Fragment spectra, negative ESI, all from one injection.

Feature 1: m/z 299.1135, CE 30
217.004 398
180.849 369
113.061 614 C6H9O2-
87.009 999 C3H3O3-
59.014 724 C2H3O2-
Result: Best ion formula, uncertain: C14H19O7-. The spectrum may be mixed. tR 7.0 min.

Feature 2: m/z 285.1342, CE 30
285.135 402 C14H21O6- precursor
267.197 432
247.750 247
228.838 277
89.083 244
87.009 346 C3H3O3-
59.014 999 C2H3O2-
Result: Best ion formula, uncertain: C14H21O6-. This scan alone may not settle the call. The spectrum may be mixed. tR 7.1 min.

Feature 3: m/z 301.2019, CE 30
266.925 188
207.805 166
157.815 188
99.045 234 C5H7O2-
87.009 408 C3H3O3-
59.014 999 C2H3O2-
Result: Best ion formula, uncertain: C16H29O5-. The spectrum may be mixed. tR 7.0 min.

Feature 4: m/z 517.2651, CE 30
130.888 387
60.957 384
59.014 999 C2H3O2-
Result: Best ion formula, uncertain: C25H41O11-. Another ion of the same compound would help confirm this. The spectrum may be mixed. tR 7.1 min.

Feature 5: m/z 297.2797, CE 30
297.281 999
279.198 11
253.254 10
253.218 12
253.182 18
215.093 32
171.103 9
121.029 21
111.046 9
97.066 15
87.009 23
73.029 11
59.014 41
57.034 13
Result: Likely formula C19H38O2 ([M-H]-, ion C19H37O2-). The spectrum may be mixed. tR 7.0 min.

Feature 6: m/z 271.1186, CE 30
271.120 999 C13H19O6- precursor
99.046 336 C5H7O2-
87.009 371 C3H3O3-
59.014 381 C2H3O2-
57.035 287 C3H5O-
Result: Best ion formula, uncertain: C13H19O6-. tR 7.1 min.
Ranked candidates for C13H20O6 [M-H]-: 5,5-dihydroxy-6,6-dimethylundecane-2,4,8,10-tetrone, CC(=O)CC(=O)CC(C)(C)C(O)(O)C(=O)CC(C)=O 8% | 3-ethoxy-3-(4-hydroxy-3,5-dimethoxyphenyl)propane-1,2-diol, CCOC(c1cc(OC)c(O)c(OC)c1)C(O)CO 4% | something else 88%

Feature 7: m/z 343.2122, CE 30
117.850 265
59.014 999 C2H3O2-
Result: The ion is C18H31O6-. This scan alone may not settle the call. The spectrum may be mixed. tR 7.0 min.

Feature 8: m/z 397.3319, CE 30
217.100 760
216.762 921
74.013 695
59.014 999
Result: The ion is C24H45O4-. Much of the strong signal is not assigned to this ion. The spectrum may be mixed. tR 7.0 min.

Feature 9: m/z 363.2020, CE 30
197.100 417
139.097 384
118.873 370
113.061 604 C6H9O2-
99.045 564 C5H7O2-
59.014 999 C2H3O2-
Result: Best ion formula, uncertain: C17H31O8-. The spectrum may be mixed. tR 7.0 min.

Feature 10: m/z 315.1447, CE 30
315.144 304 C15H23O7- precursor
276.097 145
264.080 124
169.071 118 C5H13O6-
87.009 222 C3H3O3-
59.014 999 C2H3O2-
Result: The ion is C15H23O7-. This scan alone may not settle the call. tR 7.1 min.

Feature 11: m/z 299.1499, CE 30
299.149 999 C15H23O6- precursor
255.197 391
87.009 651 C3H3O3-
83.879 267
77.028 264
59.014 637 C2H3O2-
57.034 298 C3H5O-
Result: Best ion formula, uncertain: C15H23O6-. The spectrum may be mixed. tR 7.1 min.

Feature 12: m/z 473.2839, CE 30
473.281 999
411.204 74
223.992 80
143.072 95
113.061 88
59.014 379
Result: No annotation. The spectrum may be mixed. tR 7.0 min.

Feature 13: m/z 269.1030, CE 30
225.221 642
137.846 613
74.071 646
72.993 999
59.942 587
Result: Best ion formula, uncertain: C13H17O6-. This scan alone may not settle the call. The spectrum may be mixed. tR 7.0 min.

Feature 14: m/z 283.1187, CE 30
283.119 939 C14H19O6- precursor
239.201 633
217.857 561
83.050 999 C5H7O-
57.034 573 C3H5O-
Result: Best ion formula, uncertain: C14H19O6-. The spectrum may be mixed. tR 7.0 min.

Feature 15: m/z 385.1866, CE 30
298.081 503
59.014 999 C2H3O2-
Result: Best ion formula, uncertain: C19H29O8-. This scan alone may not settle the call. The spectrum may be mixed. tR 7.0 min.

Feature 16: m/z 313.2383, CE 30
313.238 937 C18H33O4- precursor
91.022 264
87.009 405 C3H3O3-
66.094 195
59.014 999 C2H3O2-
Result: Best ion formula, uncertain: C18H33O4-. The spectrum may be mixed. tR 7.0 min.

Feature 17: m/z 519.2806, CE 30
113.061 331 C6H9O2-
97.066 378 C6H9O-
64.057 316
59.014 999 C2H3O2-
Result: Best ion formula, uncertain: C25H43O11-. This scan alone may not settle the call. The spectrum may be mixed. tR 7.1 min.

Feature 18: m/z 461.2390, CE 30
307.155 169
236.185 159
198.769 205
113.061 258 C6H9O2-
100.883 173
97.066 197 C6H9O-
59.020 154
59.014 999 C2H3O2-
57.035 303 C3H5O-
Result: Best ion formula, uncertain: C22H37O10-. tR 7.1 min.

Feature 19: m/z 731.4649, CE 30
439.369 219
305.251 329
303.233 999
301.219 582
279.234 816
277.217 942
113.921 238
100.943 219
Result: Likely formula C42H69O8P ([M-H]-, ion C42H68O8P-). tR 7.0 min.

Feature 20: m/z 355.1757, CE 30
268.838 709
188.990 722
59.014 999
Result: Best ion formula, uncertain: C18H27O7-. This scan alone may not settle the call. The spectrum may be mixed. tR 7.0 min.

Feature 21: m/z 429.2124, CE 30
210.929 187
142.890 232
118.061 216
87.009 318 C3H3O3-
59.014 999 C2H3O2-
Result: Best ion formula, uncertain: C21H33O9-. This scan alone may not settle the call. The spectrum may be mixed. tR 7.0 min.

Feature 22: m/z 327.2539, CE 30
327.254 999 C19H35O4- precursor
203.061 163
138.141 196
87.009 253 C3H3O3-
59.014 398 C2H3O2-
Result: Best ion formula, uncertain: C19H35O4-. The spectrum may be mixed. tR 7.0 min.

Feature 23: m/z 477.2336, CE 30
447.243 212
289.239 251 C16H33O4-
113.061 317 C6H9O2-
99.046 210 C5H7O2-
97.066 430 C6H9O-
59.014 999 C2H3O2-
Result: Best ion formula, uncertain: C22H37O11-. The spectrum may be mixed. tR 7.1 min.

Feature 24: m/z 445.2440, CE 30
445.244 200 C22H37O9- precursor
230.160 184
166.010 187
113.061 197 C6H9O2-
59.014 999 C2H3O2-
Result: Best ion formula, uncertain: C22H37O9-. This scan alone may not settle the call. The spectrum may be mixed. tR 7.0 min.

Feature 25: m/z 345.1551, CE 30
345.155 270 C16H25O8- precursor
97.066 173 C6H9O-
87.009 218 C3H3O3-
59.014 999 C2H3O2-
57.035 188 C3H5O-
Result: Best ion formula, uncertain: C16H25O8-. The spectrum may be mixed. tR 7.0 min.

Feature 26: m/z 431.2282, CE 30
143.072 242 C7H11O3-
101.998 191
87.009 415 C3H3O3-
59.014 999 C2H3O2-
Result: Best ion formula, uncertain: C21H35O9-. tR 7.0 min.

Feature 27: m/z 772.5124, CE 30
558.794 180
283.266 363
251.202 999 C16H27O2-
249.186 308 C16H25O2-
239.201 249 C15H27O2-
213.187 206
209.120 194
190.923 180
100.006 187
88.096 174
Result: Best ion formula, uncertain: C41H75NO10P-. tR 7.0 min.

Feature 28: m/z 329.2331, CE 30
163.194 171
143.071 199 C7H11O3-
87.009 237 C3H3O3-
72.937 151
59.014 999 C2H3O2-
Result: Best ion formula, uncertain: C18H33O5-. The spectrum may be mixed. tR 7.0 min.

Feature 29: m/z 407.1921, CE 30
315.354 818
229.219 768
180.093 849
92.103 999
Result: Best ion formula, uncertain: C18H31O10-. This scan alone may not settle the call. Much of the strong signal is not assigned to this ion. tR 7.0 min.

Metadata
Species: Caenorhabditis elegans
Mass spectrometer: Thermo Orbitrap ID-X Tribrid
This injection: time: day 1 adult; material: whole worms (day 1 adults); medium: NGM plates with OP50, 51 mM NaCl; method: negative mode lipidomics, C18; genotype: osm-8(dr170) ptr-23(dr180) double mutant; sample source: C.Elegans tissue
Study: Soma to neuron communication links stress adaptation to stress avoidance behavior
